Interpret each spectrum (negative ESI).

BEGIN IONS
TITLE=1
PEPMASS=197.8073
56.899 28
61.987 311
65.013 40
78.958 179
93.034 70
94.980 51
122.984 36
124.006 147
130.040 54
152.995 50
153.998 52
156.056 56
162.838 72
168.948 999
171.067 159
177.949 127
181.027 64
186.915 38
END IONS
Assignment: Likely inorganic or metal-containing ion. tR 689 s. CE 35.

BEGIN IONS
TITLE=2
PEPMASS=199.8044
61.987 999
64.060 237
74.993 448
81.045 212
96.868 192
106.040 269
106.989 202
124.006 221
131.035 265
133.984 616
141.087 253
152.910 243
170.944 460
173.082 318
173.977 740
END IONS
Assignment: No annotation. tR 689 s. CE 35.

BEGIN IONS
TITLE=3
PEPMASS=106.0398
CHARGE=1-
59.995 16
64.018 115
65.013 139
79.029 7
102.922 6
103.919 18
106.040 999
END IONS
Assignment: By mass alone: 79.029 C4H3N2-, 64.018 C4H2N-. tR 694 s. CE 35.

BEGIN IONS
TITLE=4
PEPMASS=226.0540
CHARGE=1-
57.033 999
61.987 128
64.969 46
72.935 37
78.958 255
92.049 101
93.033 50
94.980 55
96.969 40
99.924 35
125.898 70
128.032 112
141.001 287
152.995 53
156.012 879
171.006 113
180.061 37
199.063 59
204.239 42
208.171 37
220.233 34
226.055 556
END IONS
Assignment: Ranked ion formulas (unconfirmed): C10H12NO3S- (score 0.87, explains 55%). If C10H12NO3S-: assigned ions: 156.012 C6H6NO2S-, 141.001 C6H5O2S-, 94.980 CH3O3S-, 93.033 C6H5O-, 92.049 C6H6N-, 64.969 HO2S-, 57.033 C3H5O-. tR 697 s. CE 35.

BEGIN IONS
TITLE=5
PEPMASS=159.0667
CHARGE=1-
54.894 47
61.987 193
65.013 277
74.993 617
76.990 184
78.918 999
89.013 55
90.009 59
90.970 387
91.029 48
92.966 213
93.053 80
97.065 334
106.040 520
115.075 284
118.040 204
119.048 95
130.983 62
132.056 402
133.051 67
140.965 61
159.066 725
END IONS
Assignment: Neutral losses: HCN to 132.056, CO2 to 115.075. By mass alone: 118.040 C6H4N3-, 115.075 C6H11O2-, 106.040 C5H4N3-. tR 697 s. CE 35.

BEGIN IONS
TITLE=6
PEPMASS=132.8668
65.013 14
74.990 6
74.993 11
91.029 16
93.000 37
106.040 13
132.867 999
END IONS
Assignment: Unknown. tR 698 s. CE 35.

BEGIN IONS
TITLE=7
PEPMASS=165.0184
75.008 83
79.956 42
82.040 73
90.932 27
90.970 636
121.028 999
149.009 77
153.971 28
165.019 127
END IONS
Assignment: Neutral losses: CO2 to 121.028. By mass alone: 82.040 C3H4N3-. tR 699 s. CE 35.

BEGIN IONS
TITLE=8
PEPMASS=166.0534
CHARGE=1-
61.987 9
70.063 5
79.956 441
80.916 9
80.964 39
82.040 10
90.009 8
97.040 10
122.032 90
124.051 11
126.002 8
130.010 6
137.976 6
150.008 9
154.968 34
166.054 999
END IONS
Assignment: Ranked ion formulas (unconfirmed): C5H12NO3S- (score 0.29, explains 41%). tR 700 s. CE 35.

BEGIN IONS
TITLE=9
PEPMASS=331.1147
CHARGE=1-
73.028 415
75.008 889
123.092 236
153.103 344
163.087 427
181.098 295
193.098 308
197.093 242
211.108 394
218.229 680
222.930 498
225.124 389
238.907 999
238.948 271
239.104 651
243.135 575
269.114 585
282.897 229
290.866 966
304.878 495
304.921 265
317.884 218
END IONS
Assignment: By mass alone: 153.103 C8H13N2O-, 123.092 C7H11N2-, 75.008 C2H3O3-, 73.028 C3H5O2-. tR 700 s. CE 35.

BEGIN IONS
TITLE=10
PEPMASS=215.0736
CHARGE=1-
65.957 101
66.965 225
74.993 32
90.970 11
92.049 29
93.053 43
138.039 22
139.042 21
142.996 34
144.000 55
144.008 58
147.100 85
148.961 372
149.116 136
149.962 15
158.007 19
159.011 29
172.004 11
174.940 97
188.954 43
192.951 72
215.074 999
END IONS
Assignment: No confident match or formula. tR 701 s. CE 35.

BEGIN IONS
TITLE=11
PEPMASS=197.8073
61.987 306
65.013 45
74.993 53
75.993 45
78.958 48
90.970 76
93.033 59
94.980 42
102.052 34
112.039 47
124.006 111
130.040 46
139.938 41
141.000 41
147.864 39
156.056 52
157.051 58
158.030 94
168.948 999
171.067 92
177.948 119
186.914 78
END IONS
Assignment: Likely inorganic or metal-containing ion. tR 701 s. CE 35.

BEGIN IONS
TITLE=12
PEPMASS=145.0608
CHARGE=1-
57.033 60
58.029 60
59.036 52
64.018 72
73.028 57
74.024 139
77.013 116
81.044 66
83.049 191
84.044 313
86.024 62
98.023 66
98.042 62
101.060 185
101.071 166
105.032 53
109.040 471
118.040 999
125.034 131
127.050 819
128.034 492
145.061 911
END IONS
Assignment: Neutral losses: NH3 to 128.034, H2O to 127.050, 2 H2O to 109.040, CO2 to 101.071. By mass alone: 128.034 C5H6NO3-, 127.050 C5H7N2O2-, 101.071 C4H9N2O-, 98.023 C4H4NO2-, 86.024 C3H4NO2-, 84.044 C4H6NO-, 81.044 C4H5N2-, 74.024 C2H4NO2-, 73.028 C3H5O2-, 58.029 C2H4NO-, 57.033 C3H5O-. tR 702 s. CE 35.

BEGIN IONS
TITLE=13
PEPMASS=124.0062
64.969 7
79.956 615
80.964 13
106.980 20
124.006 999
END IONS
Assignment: Likely inorganic or metal-containing ion. tR 703 s. CE 35.

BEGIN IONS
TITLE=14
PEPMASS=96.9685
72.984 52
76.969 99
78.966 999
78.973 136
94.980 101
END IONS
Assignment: Likely inorganic or metal-containing ion. tR 703 s. CE 35.

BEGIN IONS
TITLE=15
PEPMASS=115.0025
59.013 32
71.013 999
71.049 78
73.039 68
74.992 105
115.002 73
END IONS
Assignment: Neutral losses: CO2 to 71.013. By mass alone: 71.013 C3H3O2-. tR 704 s. CE 35.

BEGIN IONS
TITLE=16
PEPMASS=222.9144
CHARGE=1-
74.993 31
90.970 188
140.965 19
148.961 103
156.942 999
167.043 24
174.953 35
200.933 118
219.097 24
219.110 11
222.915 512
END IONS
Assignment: Likely inorganic or metal-containing ion. tR 705 s. CE 35.

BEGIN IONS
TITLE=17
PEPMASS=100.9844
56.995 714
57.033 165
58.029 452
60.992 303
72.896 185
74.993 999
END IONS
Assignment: Neutral losses: CO2 to 56.995. tR 706 s. CE 35.

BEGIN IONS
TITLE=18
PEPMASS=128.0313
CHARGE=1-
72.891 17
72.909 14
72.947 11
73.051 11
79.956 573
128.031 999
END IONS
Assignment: Likely inorganic or metal-containing ion. A better scan would help confirm this. tR 707 s. CE 35.

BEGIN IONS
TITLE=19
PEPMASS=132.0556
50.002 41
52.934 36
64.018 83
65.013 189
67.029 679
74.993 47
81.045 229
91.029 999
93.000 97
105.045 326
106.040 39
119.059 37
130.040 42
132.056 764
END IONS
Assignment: Neutral losses: HCN to 105.045. By mass alone: 105.045 C6H5N2-, 91.029 C5H3N2-, 64.018 C4H2N-. tR 708 s. CE 35.

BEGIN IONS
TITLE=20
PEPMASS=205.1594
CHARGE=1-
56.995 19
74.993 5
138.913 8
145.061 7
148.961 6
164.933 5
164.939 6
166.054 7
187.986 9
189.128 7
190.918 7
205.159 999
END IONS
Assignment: Tentative composition C14H21O-. A better scan would help confirm this. tR 708 s. CE 35.

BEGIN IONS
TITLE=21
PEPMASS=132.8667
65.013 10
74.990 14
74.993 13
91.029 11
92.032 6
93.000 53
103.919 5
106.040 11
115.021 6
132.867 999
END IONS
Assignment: Unassigned. tR 709 s. CE 35.

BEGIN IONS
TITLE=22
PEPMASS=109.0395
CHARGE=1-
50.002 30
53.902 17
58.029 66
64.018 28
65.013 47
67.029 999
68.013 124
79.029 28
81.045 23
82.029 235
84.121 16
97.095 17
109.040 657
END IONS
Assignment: Neutral losses: HCN to 82.029, C2H2O to 67.029. By mass alone: 82.029 C4H4NO-, 68.013 C3H2NO-, 67.029 C3H3N2-. tR 709 s. CE 35.

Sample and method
Instrument: Q Exactive
Treatment: 13C7,15N-labelled homarine
Time: 12 hours
Dose: 90 nM
Latitude and longitude as deposited: 48.15 N, 123.01 W
Material: marine particulate matter on filter
Setting: Puget Sound seawater, 8 m depth, summer
Method: HILIC negative mode DDA
Data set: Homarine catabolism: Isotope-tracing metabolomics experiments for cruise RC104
